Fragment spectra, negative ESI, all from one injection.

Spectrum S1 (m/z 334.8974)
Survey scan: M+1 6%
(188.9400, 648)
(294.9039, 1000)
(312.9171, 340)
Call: Reads as inorganic or metal-containing ion. RT = 14.9 min

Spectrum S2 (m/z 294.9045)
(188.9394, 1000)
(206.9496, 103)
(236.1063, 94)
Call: Reads as inorganic or metal-containing ion. A better scan would help confirm this. RT = 14.9 min

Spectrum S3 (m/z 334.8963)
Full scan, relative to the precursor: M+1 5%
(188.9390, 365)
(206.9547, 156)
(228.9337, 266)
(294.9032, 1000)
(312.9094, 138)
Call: Reads as inorganic or metal-containing ion. RT = 14.9 min

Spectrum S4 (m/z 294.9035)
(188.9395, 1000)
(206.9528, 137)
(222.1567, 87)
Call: Reads as inorganic or metal-containing ion. A better scan would help confirm this. RT = 14.9 min

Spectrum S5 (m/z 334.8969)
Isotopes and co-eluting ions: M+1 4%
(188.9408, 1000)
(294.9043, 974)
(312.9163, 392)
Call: Reads as inorganic or metal-containing ion. RT = 15.0 min

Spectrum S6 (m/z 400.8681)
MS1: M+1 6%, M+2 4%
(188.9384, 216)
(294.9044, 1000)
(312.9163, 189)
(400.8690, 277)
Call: Reads as inorganic or metal-containing ion. RT = 15.0 min

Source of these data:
Species: Asparagopsis taxiformis
Instrument: Bruker timsTOF
Time: Winter
Sampling year: 2023
Material: gametophyte thalli
Sample metadata: site: Bat galim; sample source: sample
Project: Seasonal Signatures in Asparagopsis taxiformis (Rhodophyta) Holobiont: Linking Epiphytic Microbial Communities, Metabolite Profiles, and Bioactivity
